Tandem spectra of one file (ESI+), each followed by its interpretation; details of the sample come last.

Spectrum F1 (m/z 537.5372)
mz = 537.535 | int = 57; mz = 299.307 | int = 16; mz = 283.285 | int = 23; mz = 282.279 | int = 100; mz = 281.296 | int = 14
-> Tentatively N-[2-(hexadecanoylamino)ethyl]hexadecanamide, CCCCCCCCCCCCCCCC(=O)NCCNC(=O)CCCCCCCCCCCCCCC or a related isomer (C34H68N2O2, [M+H]+). This scan alone may not settle the call. tR 10.5 min.
Chance of each structure for C34H68N2O2 [M+H]+: N-[2-(hexadecanoylamino)ethyl]hexadecanamide, CCCCCCCCCCCCCCCC(=O)NCCNC(=O)CCCCCCCCCCCCCCC: 0.69; not listed: 0.31
Assigned peaks: 537.535 C34H69N2O2+ (precursor); 282.279 C18H36NO+; 281.296 C18H37N2+

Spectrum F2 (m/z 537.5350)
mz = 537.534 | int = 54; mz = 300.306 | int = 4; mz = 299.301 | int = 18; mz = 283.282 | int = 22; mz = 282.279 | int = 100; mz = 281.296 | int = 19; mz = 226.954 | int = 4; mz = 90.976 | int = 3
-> Tentatively N-[2-(hexadecanoylamino)ethyl]hexadecanamide, CCCCCCCCCCCCCCCC(=O)NCCNC(=O)CCCCCCCCCCCCCCC or a related isomer (C34H68N2O2, [M+H]+). This scan alone may not settle the call. tR 10.5 min.
Chance of each structure for C34H68N2O2 [M+H]+: N-[2-(hexadecanoylamino)ethyl]hexadecanamide, CCCCCCCCCCCCCCCC(=O)NCCNC(=O)CCCCCCCCCCCCCCC: 0.70; not listed: 0.30
Assigned peaks: 537.534 C34H69N2O2+ (precursor); 282.279 C18H36NO+; 281.296 C18H37N2+

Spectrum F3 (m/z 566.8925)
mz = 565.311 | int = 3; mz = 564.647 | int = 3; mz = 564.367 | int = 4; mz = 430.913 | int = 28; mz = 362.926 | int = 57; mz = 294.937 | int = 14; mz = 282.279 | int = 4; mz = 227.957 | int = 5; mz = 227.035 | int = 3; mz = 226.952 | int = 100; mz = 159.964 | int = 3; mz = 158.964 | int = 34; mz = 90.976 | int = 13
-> Reads as inorganic or metal-containing ion. tR 10.6 min.

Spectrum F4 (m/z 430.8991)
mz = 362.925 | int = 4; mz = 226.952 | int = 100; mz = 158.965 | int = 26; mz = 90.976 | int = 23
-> Reads as inorganic or metal-containing ion. tR 10.7 min.

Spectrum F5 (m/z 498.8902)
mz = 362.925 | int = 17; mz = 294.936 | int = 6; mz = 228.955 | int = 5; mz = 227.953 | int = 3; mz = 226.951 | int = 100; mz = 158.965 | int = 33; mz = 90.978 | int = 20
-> Reads as inorganic or metal-containing ion. tR 10.8 min.

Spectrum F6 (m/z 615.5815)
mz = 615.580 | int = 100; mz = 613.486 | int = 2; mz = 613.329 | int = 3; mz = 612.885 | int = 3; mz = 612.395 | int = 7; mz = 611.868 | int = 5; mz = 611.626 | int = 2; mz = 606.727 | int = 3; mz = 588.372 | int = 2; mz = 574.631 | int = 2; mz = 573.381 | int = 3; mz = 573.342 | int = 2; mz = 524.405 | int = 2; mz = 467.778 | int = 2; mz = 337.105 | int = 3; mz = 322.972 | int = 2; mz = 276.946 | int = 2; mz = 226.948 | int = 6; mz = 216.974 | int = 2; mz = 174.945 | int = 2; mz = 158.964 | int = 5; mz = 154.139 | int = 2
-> Tentative composition C38H76N2NaO2+. This ion alone may not settle the call. tR 10.8 min.

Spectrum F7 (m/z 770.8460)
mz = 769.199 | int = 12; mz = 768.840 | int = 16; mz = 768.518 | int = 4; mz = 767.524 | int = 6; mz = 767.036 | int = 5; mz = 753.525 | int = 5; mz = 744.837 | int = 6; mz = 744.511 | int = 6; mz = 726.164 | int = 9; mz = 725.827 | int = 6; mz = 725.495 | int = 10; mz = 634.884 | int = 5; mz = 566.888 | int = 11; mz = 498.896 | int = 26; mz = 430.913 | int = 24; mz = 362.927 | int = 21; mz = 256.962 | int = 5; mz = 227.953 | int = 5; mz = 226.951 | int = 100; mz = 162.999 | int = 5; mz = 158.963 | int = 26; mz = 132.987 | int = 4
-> Probably not a sample metabolite as such: salt cluster ion, C11H7O18F6Na10+. This scan alone may not settle the call. tR 10.8 min.

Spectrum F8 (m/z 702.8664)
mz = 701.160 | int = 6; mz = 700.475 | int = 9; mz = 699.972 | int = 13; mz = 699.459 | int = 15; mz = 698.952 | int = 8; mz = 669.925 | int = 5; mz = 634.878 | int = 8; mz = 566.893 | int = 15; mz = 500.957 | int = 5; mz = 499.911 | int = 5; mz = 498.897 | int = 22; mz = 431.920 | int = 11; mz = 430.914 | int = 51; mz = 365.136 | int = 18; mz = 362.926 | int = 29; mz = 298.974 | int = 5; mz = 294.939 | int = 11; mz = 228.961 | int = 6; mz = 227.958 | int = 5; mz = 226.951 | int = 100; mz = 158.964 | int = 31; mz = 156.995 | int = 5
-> Probably not a sample metabolite as such: salt cluster ion, C10H6O16F6Na9+. This scan alone may not settle the call. tR 10.8 min.

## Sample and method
Source: Homo sapiens
Acquired on: maXis
Preparation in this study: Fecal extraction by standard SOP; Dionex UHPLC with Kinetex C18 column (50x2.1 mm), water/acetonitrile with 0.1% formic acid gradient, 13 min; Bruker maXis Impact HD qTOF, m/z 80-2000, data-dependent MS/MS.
Material: feces
Project: Danone fermentation study
Keywords: fecal, fermentation, fermented foods
